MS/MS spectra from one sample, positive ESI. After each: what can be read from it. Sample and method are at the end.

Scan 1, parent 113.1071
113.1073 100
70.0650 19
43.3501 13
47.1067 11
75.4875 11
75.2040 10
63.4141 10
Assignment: The ion is C6H13N2+. A better scan would help confirm this. Observed at 1.7 min. CE 50.

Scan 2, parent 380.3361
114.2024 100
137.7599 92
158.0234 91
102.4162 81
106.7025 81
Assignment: Tentative composition C20H46NO5+. A better scan would help confirm this. Some main peaks are unassigned, so the spectrum may be mixed. Observed at 1.7 min. CE 50.

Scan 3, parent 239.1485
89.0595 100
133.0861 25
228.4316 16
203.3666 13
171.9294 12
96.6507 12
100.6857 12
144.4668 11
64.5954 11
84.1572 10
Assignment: C10H23O6+; most likely C10H22O6 as [M+H]+. No structure assigned. Estimated probability 0.72. Observed at 1.7 min. CE 50.
Peak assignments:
- 133.0861 = C6H13O3+ (loss of C4H10O3)
- 89.0595 = C4H9O2+ (loss of C6H14O4)
Structure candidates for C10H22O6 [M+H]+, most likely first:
- pentaethylene glycol, OCCOCCOCCOCCOCCO, p=46%
- other, p=54%

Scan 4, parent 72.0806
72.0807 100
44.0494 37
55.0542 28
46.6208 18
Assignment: C4H10N+; most likely C4H9N as [M+H]+. No structure assigned. Estimated probability 0.88. Observed at 1.7 min. CE 50.
Peak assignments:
- 72.0807 = C4H10N+ precursor
- 55.0542 = C4H7+ (loss of NH3)
- 44.0494 = C2H6N+ (loss of C2H4)
Structure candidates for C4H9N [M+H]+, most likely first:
- Pyrrolidine, C1CCNC1, p=34%
- butan-1-imine, CCCC=N, p=3%
- other, p=63%

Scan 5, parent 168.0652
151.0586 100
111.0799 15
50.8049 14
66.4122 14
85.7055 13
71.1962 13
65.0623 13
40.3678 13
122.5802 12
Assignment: The ion is C8H10NO3+. Some main peaks are unassigned, so the spectrum may be mixed. Observed at 1.7 min. CE 50.

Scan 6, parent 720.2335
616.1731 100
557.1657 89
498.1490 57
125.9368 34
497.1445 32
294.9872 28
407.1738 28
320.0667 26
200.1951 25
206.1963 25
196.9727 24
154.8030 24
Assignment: Tentative formulas, best first: C38H39N3NaO8S+ (72% of fragment height). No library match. Observed at 1.7 min. CE 50.

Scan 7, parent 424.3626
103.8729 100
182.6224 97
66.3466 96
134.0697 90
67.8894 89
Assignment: Tentative composition C22H50NO6+. A better scan would help confirm this. Some main peaks are unassigned, so the spectrum may be mixed. Observed at 1.7 min. CE 50.

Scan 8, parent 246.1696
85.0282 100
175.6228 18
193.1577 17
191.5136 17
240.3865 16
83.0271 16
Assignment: The ion is C12H24NO4+. Estimated probability 0.96. Observed at 1.7 min. CE 50.
Peak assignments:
- 85.0282 = C4H5O2+ (loss of C8H19NO2)

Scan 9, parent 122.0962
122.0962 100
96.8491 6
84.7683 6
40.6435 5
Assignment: The ion is C8H12N+. A better scan would help confirm this. Observed at 1.7 min. CE 50.

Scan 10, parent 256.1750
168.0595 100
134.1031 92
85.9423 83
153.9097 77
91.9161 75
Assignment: The ion is C10H26NO6+. Another ion of the same compound would help confirm this. Some main peaks are unassigned, so the spectrum may be mixed. Observed at 1.7 min. CE 50.

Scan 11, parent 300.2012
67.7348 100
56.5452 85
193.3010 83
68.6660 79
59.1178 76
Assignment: The ion is C12H30NO7+. A better scan would help confirm this. Some main peaks are unassigned, so the spectrum may be mixed. Observed at 1.7 min. CE 50.

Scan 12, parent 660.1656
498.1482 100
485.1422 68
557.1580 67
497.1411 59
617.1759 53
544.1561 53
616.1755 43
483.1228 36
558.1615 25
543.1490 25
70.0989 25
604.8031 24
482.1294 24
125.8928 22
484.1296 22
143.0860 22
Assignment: Precursor loses CO2 to 616.1755. No confident formula. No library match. Observed at 1.7 min. CE 50.

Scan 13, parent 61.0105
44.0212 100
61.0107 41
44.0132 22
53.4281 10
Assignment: Tentative composition C2H5S+. Another ion of the same compound would help confirm this. The spectrum may be mixed. Observed at 1.7 min. CE 50.

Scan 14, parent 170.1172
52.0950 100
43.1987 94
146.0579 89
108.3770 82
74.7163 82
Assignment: The ion is C9H16NO2+. A better scan would help confirm this. Some main peaks are unassigned, so the spectrum may be mixed. Observed at 1.7 min. CE 50.

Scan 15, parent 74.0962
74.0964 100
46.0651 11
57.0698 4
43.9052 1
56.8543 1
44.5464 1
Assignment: The ion is C4H12N+. Class: Organonitrogen compounds. Possibly formed in the source. Estimated probability 1.00. Observed at 1.7 min. CE 50.
Peak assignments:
- 74.0964 = C4H12N+ precursor
- 57.0698 = C4H9+ (loss of NH3)
- 46.0651 = C2H8N+ (loss of C2H4)

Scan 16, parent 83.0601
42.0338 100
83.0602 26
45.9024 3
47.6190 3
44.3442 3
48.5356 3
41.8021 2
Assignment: The ion is C4H7N2+. A better scan would help confirm this. Estimated probability 0.98. Observed at 1.7 min. CE 50.
Peak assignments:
- 83.0602 = C4H7N2+ precursor
- 42.0338 = C2H4N+ (loss of C2H3N)

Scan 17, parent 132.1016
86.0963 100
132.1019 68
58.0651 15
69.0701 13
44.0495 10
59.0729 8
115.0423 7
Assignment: [M+H]+ of C6H13NO2; probably Leucine, CC(C)CC(N)C(=O)O or a near isomer. Class: Carboxylic acids and derivatives. Estimated probability 0.80. Observed at 1.7 min. CE 50.
Peak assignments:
- 132.1019 = C6H14NO2+ precursor
- 86.0963 = C5H12N+ (loss of CH2O2)
- 69.0701 = C5H9+ (loss of CH5NO2)
- 58.0651 = C3H8N+ (loss of C3H6O2)
- 44.0495 = C2H6N+ (loss of C4H8O2)
Structure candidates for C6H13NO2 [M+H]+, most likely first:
- Leucine, CC(C)CC(N)C(=O)O, p=80%
- other, p=20%

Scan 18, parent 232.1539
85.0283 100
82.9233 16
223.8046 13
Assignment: The ion is C11H22NO4+. Estimated probability 1.00. Observed at 1.7 min. CE 50.
Peak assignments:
- 85.0283 = C4H5O2+ (loss of C7H17NO2)

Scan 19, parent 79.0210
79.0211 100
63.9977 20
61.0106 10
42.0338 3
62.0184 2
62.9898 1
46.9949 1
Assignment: Likely Dimethyl sulfoxide, C[S+](C)[O-] (C2H6OS, [M+H]+). Estimated probability 0.77. Observed at 1.7 min. CE 50.
Peak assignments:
- 79.0211 = C2H7OS+ precursor
- 62.9898 = CH3OS+ (loss of CH4)
- 61.0106 = C2H5S+ (loss of H2O)
Structure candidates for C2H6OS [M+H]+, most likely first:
- Dimethyl sulfoxide, C[S+](C)[O-], p=77%
- other, p=23%

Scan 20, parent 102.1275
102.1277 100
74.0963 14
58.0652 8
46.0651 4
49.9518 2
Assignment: Tentatively Triethylamine, CCN(CC)CC or a related isomer (C6H15N, [M+H]+). Class: Organonitrogen compounds. Estimated probability 0.51. Observed at 1.7 min. CE 50.
Peak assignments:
- 102.1277 = C6H16N+ precursor
- 74.0963 = C4H12N+ (loss of C2H4)
- 58.0652 = C3H8N+ (loss of C3H8)
- 46.0651 = C2H8N+ (loss of C4H8)
Structure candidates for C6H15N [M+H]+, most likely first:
- Triethylamine, CCN(CC)CC, p=48%
- other, p=52%

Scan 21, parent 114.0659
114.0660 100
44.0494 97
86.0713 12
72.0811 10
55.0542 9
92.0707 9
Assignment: Likely Creatinine, CN1CC(=O)NC1=N (C4H7N3O, [M+H]+). Class: Carboxylic acids and derivatives. Estimated probability 0.85. Observed at 1.7 min. CE 50.
Peak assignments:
- 114.0660 = C4H8N3O+ precursor
- 86.0713 = C3H8N3+ (loss of CO)
- 44.0494 = C2H6N+ (loss of C2H2N2O)
Structure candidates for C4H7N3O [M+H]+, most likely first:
- Creatinine, CN1CC(=O)NC1=N, p=85%
- other, p=15%

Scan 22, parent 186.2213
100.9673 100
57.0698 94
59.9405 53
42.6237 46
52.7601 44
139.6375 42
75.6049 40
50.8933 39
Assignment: The ion is C12H28N+. Some main peaks are unassigned, so the spectrum may be mixed. The spectrum may be mixed. Observed at 1.7 min. CE 50.

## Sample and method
Species: Homo sapiens (uninfected)
Mass spectrometer: Thermo Orbitrap Exploris 240
Health: uninfected
Dose: 41 µM
Time: 12 h
Material: red blood cells
Sample: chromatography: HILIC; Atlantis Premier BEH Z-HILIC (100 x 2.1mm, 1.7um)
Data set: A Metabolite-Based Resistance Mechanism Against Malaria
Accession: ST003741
